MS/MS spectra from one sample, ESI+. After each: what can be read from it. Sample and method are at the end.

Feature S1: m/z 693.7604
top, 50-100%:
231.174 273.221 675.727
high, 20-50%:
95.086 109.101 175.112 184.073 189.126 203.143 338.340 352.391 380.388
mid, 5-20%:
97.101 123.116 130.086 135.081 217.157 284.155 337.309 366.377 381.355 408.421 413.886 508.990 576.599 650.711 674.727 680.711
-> By mass alone: 135.081 C9H11O+, 123.116 C9H15+, 109.101 C8H13+, 97.101 C7H13+, 95.086 C7H11+. Retention 68.6 min.

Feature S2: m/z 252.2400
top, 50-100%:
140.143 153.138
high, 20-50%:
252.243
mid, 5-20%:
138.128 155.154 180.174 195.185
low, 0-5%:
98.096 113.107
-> Ion C15H30N3+, likely [M+H]+ of C15H29N3; structure open. Retention 68.6 min.
Peaks:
252.243 = C15H30N3+ precursor
195.185 = C12H23N2+ (loss of C3H7N)
180.174 = C12H22N+ (loss of C3H8N2)
155.154 = C9H19N2+ (loss of C6H11N)
153.138 = C9H17N2+ (loss of C6H13N)
140.143 = C9H18N+
138.128 = C9H16N+

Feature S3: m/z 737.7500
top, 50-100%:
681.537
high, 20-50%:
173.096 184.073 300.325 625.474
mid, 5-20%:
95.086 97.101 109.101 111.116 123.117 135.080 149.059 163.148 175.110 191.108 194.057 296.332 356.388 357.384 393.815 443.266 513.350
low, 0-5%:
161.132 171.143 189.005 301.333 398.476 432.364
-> By mass alone: 163.148 C12H19+, 123.117 C9H15+, 111.116 C8H15+, 109.101 C8H13+, 97.101 C7H13+, 95.086 C7H11+. Retention 68.6 min.

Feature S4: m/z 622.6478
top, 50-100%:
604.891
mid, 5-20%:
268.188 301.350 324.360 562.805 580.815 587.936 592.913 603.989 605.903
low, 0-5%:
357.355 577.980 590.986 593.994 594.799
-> Best ion formula, uncertain: C41H84NO2+. Retention 68.6 min.

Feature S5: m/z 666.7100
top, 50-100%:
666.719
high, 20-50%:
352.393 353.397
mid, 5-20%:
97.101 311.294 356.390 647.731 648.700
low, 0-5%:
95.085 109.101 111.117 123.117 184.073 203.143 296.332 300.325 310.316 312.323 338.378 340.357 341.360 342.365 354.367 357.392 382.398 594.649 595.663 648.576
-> Best ion formula, uncertain: C44H92NO2+. This scan alone may not settle the call. Retention 68.7 min.
Peaks:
666.719 = C44H92NO2+ precursor
648.700 = C44H90NO+ (loss of H2O)
356.390 = C23H50NO+
352.393 = C24H50N+
340.357 = C22H46NO+
338.378 = C23H48N+
311.294 = C20H39O2+
300.325 = C19H42NO+
296.332 = C20H42N+
123.117 = C9H15+
111.117 = C8H15+
109.101 = C8H13+
97.101 = C7H13+
95.085 = C7H11+

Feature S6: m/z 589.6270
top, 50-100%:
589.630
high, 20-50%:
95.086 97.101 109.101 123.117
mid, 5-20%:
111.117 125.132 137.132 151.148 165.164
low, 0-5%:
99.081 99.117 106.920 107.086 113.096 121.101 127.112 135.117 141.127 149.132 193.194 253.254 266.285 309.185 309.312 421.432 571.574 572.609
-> Best ion formula, uncertain: C41H81O+. Retention 68.7 min.
Peaks:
589.630 = C41H81O+ precursor
253.254 = C17H33O+
193.194 = C14H25+
165.164 = C12H21+
151.148 = C11H19+
149.132 = C11H17+
141.127 = C9H17O+
137.132 = C10H17+
135.117 = C10H15+
127.112 = C8H15O+
125.132 = C9H17+
123.117 = C9H15+
121.101 = C9H13+
113.096 = C7H13O+
111.117 = C8H15+
109.101 = C8H13+
107.086 = C8H11+
99.117 = C7H15+
99.081 = C6H11O+
97.101 = C7H13+
95.086 = C7H11+

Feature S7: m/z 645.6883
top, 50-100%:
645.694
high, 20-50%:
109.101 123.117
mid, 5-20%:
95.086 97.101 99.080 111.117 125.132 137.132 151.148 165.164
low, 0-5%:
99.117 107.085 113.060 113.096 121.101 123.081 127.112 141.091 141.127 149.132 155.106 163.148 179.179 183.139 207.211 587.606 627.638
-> Best ion formula, uncertain: C45H89O+. Retention 68.7 min.
Peaks:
645.694 = C45H89O+ precursor
207.211 = C15H27+
179.179 = C13H23+
165.164 = C12H21+
163.148 = C12H19+
151.148 = C11H19+
149.132 = C11H17+
141.127 = C9H17O+
137.132 = C10H17+
127.112 = C8H15O+
125.132 = C9H17+
123.117 = C9H15+
121.101 = C9H13+
113.096 = C7H13O+
111.117 = C8H15+
109.101 = C8H13+
107.085 = C8H11+
99.117 = C7H15+
99.080 = C6H11O+
97.101 = C7H13+
95.086 = C7H11+

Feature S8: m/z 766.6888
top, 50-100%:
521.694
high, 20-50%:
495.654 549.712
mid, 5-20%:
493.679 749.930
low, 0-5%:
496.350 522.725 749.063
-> Composition C47H92NO6+; not identified further. This scan alone may not settle the call. Retention 68.8 min.

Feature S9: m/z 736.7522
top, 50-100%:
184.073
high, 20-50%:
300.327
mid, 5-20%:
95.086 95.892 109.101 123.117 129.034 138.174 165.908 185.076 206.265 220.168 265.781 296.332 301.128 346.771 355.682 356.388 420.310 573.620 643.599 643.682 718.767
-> By mass alone: 123.117 C9H15+, 109.101 C8H13+, 95.086 C7H11+. Retention 68.8 min.

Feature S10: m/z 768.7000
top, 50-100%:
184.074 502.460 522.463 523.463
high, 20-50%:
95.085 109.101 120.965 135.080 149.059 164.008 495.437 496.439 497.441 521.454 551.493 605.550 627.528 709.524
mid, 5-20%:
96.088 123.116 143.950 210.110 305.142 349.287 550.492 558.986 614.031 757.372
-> By mass alone: 123.116 C9H15+, 109.101 C8H13+, 95.085 C7H11+. Retention 68.8 min.

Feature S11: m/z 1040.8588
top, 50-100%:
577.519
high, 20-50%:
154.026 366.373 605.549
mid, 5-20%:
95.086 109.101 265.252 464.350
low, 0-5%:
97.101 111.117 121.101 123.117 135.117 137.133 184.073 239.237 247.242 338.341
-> Best ion formula, uncertain: C68H114NO6+. This scan alone may not settle the call. Retention 68.9 min.
Peaks:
605.549 = C39H73O4+
577.519 = C37H69O4+
464.350 = C31H46NO2+
366.373 = C24H48NO+
338.341 = C22H44NO+
265.252 = C18H33O+
154.026 = C7H6O4+•
135.117 = C10H15+
109.101 = C8H13+
97.101 = C7H13+
95.086 = C7H11+

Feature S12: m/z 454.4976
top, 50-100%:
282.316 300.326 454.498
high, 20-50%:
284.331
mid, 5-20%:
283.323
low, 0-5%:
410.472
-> Ion C30H64NO+, likely [M]+ of C30H64NO; structure open. Retention 69.0 min.
Peaks:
454.498 = C30H64NO+ precursor
300.326 = C19H42NO+
284.331 = C19H42N+
282.316 = C19H40N+

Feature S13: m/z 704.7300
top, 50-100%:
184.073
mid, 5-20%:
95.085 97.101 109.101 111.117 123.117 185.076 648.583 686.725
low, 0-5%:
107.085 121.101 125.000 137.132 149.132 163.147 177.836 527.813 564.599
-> By mass alone: 123.117 C9H15+, 111.117 C8H15+, 109.101 C8H13+, 97.101 C7H13+, 95.085 C7H11+. Retention 69.0 min.

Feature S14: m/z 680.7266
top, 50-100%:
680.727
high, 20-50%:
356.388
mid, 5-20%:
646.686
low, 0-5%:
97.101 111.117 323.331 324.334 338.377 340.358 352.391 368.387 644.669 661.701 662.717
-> Likely inorganic or metal-containing ion. This scan alone may not settle the call. Retention 69.0 min.

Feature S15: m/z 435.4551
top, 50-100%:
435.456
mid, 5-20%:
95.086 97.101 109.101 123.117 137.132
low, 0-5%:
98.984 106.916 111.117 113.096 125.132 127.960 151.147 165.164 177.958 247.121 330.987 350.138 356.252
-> Ion C30H59O+, likely [M+H]+ of C30H58O; structure open. Retention 69.0 min.
Peaks:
435.456 = C30H59O+ precursor
165.164 = C12H21+
151.147 = C11H19+
137.132 = C10H17+
125.132 = C9H17+
123.117 = C9H15+
113.096 = C7H13O+
111.117 = C8H15+
109.101 = C8H13+
97.101 = C7H13+
95.086 = C7H11+
Structure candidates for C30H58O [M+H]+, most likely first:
7% CCCCCCCCCCCCCCCCCCCCCCCC=CCCCC(C)=O (in silico)
5% cyclotriacontanone, O=C1CCCCCCCCCCCCCCCCCCCCCCCCCCCCC1
4% triacont-7-en-11-one, CCCCCCC=CCCC(=O)CCCCCCCCCCCCCCCCCCC
84% not listed

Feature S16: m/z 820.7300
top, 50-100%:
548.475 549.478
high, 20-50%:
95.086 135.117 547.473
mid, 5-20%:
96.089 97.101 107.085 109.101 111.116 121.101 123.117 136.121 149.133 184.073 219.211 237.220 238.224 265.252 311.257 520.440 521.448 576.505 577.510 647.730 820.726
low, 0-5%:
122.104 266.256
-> Best ion formula, uncertain: C51H98NO6+. Class: Glycerolipids. This scan alone may not settle the call. Retention 69.0 min.
Peaks:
577.510 = C36H67NO4+•
549.478 = C34H63NO4+•
547.473 = C35H63O4+
311.257 = C19H35O3+
265.252 = C18H33O+
237.220 = C16H29O+
219.211 = C16H27+
184.073 = C9H12O4+•
149.133 = C11H17+
135.117 = C10H15+
123.117 = C9H15+
121.101 = C9H13+
111.116 = C8H15+
109.101 = C8H13+
107.085 = C8H11+
97.101 = C7H13+
95.086 = C7H11+

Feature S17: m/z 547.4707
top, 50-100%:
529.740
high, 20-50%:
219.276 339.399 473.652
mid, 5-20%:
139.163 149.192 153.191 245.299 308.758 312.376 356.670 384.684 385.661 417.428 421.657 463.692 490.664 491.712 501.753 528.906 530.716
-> Composition C35H63O4+; not identified further. This scan alone may not settle the call. Retention 69.1 min.

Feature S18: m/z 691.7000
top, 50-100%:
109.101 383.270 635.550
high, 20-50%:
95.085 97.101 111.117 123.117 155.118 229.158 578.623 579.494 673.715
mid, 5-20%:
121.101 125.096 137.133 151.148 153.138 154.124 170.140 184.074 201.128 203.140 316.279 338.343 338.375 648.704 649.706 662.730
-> By mass alone: 153.138 C9H17N2+, 151.148 C11H19+, 137.133 C10H17+, 123.117 C9H15+, 121.101 C9H13+, 111.117 C8H15+, 109.101 C8H13+, 97.101 C7H13+, 95.085 C7H11+. Retention 69.1 min.

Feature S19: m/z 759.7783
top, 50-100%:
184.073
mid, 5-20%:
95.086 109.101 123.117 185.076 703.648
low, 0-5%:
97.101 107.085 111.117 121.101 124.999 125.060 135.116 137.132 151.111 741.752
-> By mass alone: 123.117 C9H15+, 109.101 C8H13+, 95.086 C7H11+. Retention 69.1 min.

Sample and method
Source: Homo sapiens
MS platform: LTQ Orbitrap Velos
Preparation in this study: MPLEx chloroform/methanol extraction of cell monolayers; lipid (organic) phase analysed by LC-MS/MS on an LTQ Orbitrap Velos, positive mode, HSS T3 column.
Time: 24 h
Material: primary human airway epithelial cells
Method: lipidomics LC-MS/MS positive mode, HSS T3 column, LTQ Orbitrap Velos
Treatment: mock infection
Study: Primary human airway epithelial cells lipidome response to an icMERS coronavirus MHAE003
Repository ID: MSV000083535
